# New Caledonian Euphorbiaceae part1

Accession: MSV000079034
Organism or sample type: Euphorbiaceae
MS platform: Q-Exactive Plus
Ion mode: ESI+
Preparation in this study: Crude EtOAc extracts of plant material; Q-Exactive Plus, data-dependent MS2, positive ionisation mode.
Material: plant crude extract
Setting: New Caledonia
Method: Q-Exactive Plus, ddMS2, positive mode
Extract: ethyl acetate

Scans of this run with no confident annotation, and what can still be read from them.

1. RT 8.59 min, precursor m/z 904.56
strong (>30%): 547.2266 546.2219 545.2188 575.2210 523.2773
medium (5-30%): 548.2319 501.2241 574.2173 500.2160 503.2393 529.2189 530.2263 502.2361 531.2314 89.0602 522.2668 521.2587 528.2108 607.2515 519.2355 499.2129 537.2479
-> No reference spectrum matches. No confident formula. Small ions: 89.0602 C4H9O2+.

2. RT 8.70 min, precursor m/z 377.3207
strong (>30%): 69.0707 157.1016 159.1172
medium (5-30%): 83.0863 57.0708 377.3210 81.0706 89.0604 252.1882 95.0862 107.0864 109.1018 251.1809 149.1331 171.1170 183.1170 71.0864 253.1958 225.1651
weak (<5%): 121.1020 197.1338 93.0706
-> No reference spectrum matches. No confident formula. Small ions: 171.1170 C13H15+, 159.1172 C12H15+, 157.1016 C12H13+, 149.1331 C11H17+, 109.1018 C8H13+, 95.0862 C7H11+.

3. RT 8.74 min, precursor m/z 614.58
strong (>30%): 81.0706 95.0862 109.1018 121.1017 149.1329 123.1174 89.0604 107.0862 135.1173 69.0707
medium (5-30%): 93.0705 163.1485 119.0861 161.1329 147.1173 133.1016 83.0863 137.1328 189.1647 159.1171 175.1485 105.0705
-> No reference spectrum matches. No confident formula. Small ions: 163.1485 C12H19+, 161.1329 C12H17+, 159.1171 C12H15+, 149.1329 C11H17+, 147.1173 C11H15+, 137.1328 C10H17+, 135.1173 C10H15+, 133.1016 C10H13+, 123.1174 C9H15+, 119.0861 C9H11+, 109.1018 C8H13+, 107.0862 C8H11+, 105.0705 C8H9+, 95.0862 C7H11+, 93.0705 C7H9+, 89.0604 C4H9O2+.

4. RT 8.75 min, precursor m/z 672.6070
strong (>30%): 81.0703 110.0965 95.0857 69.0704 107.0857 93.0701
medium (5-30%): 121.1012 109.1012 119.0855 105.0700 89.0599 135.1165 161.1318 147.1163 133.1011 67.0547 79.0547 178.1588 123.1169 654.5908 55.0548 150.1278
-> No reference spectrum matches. No confident formula. Small ions: 150.1278 C10H16N+, 135.1165 C10H15+, 133.1011 C10H13+, 123.1169 C9H15+, 119.0855 C9H11+, 110.0965 C7H12N+, 109.1012 C8H13+, 107.0857 C8H11+, 105.0700 C8H9+, 95.0857 C7H11+, 93.0701 C7H9+, 89.0599 C4H9O2+, 81.0703 C6H9+, 79.0547 C6H7+, 69.0704 C5H9+, 67.0547 C5H7+, 55.0548 C4H7+.

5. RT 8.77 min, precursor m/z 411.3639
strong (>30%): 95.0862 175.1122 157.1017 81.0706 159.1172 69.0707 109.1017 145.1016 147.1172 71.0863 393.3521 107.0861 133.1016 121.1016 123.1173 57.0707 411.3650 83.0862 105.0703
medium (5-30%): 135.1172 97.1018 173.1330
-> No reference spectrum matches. No confident formula. Small ions: 173.1330 C13H17+, 159.1172 C12H15+, 157.1017 C12H13+, 147.1172 C11H15+, 145.1016 C11H13+, 135.1172 C10H15+, 133.1016 C10H13+, 123.1173 C9H15+, 109.1017 C8H13+, 107.0861 C8H11+, 105.0703 C8H9+, 97.1018 C7H13+, 95.0862 C7H11+, 83.0862 C6H11+.

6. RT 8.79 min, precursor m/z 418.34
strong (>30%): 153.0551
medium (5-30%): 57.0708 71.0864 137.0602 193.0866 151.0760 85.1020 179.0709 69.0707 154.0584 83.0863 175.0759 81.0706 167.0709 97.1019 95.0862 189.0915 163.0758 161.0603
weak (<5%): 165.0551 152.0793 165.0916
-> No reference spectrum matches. No confident formula. Small ions: 167.0709 C9H11O3+, 153.0551 C8H9O3+, 151.0760 C9H11O2+, 137.0602 C8H9O2+, 97.1019 C7H13+.

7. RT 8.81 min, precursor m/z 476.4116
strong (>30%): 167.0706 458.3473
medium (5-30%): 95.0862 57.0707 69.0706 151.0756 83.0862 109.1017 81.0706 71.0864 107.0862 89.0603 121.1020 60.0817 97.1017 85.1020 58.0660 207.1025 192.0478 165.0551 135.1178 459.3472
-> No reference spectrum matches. No confident formula. Small ions: 167.0706 C9H11O3+, 151.0756 C9H11O2+, 109.1017 C8H13+, 107.0862 C8H11+, 97.1017 C7H13+, 95.0862 C7H11+, 89.0603 C4H9O2+.

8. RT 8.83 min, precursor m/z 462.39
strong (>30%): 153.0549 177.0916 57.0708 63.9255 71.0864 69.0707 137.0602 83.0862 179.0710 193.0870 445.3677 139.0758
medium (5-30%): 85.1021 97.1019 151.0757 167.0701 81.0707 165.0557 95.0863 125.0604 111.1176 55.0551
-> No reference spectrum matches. No confident formula. Small ions: 153.0549 C8H9O3+, 151.0757 C9H11O2+, 139.0758 C8H11O2+, 137.0602 C8H9O2+, 125.0604 C7H9O2+, 97.1019 C7H13+, 83.0862 C6H11+.

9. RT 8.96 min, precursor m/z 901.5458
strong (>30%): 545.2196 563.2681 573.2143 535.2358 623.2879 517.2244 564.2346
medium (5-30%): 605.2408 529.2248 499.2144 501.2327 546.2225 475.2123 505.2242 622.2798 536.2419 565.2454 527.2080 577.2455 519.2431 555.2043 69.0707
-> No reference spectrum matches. No confident formula.

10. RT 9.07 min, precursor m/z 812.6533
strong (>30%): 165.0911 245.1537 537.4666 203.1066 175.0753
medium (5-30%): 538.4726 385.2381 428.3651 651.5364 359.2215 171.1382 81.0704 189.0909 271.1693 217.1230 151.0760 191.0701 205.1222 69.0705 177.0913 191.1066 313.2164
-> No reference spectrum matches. No confident formula. Small ions: 171.1382 C10H19O2+, 151.0760 C9H11O2+, 81.0704 C6H9+, 69.0705 C5H9+.

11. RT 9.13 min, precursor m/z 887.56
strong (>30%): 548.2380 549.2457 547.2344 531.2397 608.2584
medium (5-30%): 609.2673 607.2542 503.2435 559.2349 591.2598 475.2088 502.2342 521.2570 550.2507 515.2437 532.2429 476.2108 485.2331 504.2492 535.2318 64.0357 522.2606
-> Ion formula probably C55H73N4O6+. What was isolated is the M+2 isotope of that ion.

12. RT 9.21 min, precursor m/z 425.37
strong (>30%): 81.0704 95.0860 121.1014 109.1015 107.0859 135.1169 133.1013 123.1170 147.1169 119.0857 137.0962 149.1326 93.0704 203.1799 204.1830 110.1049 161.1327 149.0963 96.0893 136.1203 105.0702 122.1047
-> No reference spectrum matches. No confident formula. Small ions: 161.1327 C12H17+, 149.1326 C11H17+, 149.0963 C10H13O+, 147.1169 C11H15+, 137.0962 C9H13O+, 135.1169 C10H15+, 133.1013 C10H13+, 123.1170 C9H15+, 119.0857 C9H11+, 109.1015 C8H13+, 107.0859 C8H11+, 105.0702 C8H9+, 95.0860 C7H11+, 93.0704 C7H9+, 81.0704 C6H9+.

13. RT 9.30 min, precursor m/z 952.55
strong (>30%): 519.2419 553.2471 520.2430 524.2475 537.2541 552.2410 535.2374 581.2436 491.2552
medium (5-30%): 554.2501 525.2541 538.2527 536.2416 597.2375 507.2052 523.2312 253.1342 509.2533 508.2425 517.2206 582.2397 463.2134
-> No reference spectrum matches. No confident formula.

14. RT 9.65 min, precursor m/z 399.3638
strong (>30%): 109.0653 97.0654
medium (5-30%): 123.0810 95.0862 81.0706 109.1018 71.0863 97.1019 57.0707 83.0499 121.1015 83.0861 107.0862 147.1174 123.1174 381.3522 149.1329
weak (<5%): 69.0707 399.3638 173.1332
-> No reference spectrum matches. No confident formula. Small ions: 149.1329 C11H17+, 147.1174 C11H15+, 123.1174 C9H15+, 123.0810 C8H11O+, 109.1018 C8H13+, 109.0653 C7H9O+, 97.0654 C6H9O+, 95.0862 C7H11+, 83.0861 C6H11+.

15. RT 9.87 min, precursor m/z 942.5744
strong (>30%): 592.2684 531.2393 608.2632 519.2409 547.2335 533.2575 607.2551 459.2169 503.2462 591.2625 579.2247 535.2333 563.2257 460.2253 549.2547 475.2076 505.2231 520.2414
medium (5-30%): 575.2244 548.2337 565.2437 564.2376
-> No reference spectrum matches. No confident formula.

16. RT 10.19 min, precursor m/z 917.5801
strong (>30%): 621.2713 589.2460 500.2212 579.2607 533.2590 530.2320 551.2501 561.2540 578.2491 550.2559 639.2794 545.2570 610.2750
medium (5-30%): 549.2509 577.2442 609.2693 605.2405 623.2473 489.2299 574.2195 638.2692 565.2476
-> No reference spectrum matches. No confident formula.

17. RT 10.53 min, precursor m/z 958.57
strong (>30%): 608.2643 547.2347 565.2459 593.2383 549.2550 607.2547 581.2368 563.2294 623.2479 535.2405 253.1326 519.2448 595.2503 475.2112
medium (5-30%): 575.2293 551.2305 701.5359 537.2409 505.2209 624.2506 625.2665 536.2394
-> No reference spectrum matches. No confident formula.

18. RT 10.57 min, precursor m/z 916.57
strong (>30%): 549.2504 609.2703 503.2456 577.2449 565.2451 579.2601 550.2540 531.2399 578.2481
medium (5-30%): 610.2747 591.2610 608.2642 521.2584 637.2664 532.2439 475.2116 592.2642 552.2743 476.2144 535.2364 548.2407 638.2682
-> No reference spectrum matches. No confident formula.

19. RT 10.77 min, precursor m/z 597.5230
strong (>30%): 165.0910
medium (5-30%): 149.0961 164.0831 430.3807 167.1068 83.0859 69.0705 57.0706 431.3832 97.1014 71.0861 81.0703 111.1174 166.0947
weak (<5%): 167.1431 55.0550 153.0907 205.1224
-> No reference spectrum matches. No confident formula. Small ions: 149.0961 C10H13O+, 111.1174 C8H15+, 97.1014 C7H13+, 83.0859 C6H11+, 81.0703 C6H9+, 71.0861 C5H11+, 69.0705 C5H9+.

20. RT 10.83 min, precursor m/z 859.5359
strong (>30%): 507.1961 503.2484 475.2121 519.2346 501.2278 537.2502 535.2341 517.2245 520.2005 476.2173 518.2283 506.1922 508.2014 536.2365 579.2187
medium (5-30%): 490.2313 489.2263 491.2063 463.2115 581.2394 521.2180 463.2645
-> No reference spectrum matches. No confident formula.

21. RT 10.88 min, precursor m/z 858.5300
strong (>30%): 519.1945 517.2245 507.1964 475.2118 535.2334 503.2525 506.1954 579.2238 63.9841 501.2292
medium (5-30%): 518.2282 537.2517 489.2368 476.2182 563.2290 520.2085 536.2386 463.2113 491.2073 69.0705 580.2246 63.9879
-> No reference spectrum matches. No confident formula. Small ions: 69.0705 C5H9+.
